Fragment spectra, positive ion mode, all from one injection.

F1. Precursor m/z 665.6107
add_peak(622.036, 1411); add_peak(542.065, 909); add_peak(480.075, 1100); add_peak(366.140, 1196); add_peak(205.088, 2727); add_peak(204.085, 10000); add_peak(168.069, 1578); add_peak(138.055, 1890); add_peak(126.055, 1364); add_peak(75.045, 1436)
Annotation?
Fragments with one fitting formula: 75.045 C3H7O2+. No formula scored well. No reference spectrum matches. Observed at 39 s.

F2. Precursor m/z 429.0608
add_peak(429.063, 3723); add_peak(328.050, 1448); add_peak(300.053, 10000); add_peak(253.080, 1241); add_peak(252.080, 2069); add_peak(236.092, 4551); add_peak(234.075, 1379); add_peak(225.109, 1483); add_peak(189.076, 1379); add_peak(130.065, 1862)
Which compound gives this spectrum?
Formula candidates: C16H17N2O10S+ (80% of fragment height). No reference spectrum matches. Observed at 184 s.

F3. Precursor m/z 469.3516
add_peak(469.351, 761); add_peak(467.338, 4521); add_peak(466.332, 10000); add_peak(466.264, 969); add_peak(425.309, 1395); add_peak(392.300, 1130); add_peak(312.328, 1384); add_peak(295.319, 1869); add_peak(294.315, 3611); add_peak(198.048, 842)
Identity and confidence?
Tentative composition C23H51NO6P+. What was isolated is the M+1 isotope of that ion. Observed at 440 s.

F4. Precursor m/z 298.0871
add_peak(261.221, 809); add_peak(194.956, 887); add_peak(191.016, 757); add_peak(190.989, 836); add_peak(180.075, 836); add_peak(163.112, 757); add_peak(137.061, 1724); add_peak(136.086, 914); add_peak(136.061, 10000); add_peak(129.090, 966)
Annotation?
Formula candidates: C12H16N3O4S+ (62% of fragment height). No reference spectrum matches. Observed at 68 s.

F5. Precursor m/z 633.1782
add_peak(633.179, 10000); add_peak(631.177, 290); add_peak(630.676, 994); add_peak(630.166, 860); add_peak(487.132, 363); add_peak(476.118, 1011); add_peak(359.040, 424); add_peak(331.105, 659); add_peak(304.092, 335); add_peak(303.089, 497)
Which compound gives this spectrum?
Tentative composition C28H34NaO15+. Observed at 180 s.

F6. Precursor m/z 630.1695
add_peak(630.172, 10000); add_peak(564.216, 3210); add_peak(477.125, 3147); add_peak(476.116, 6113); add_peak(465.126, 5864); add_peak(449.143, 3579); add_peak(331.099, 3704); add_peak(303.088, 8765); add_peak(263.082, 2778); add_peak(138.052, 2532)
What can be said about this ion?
Formula candidates: C26H32NO17+ (73% of fragment height). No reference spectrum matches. Observed at 181 s.

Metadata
Organism or sample type: Homo sapiens
Acquired on: impact
Study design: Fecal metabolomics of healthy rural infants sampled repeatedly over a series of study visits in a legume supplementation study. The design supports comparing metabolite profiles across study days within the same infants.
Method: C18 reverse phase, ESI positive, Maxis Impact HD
Time: day 6
Clinical group: healthy
Extract: ethanol-water (9:1)
Material: feces
Title: Malawi Legume Study
Accession: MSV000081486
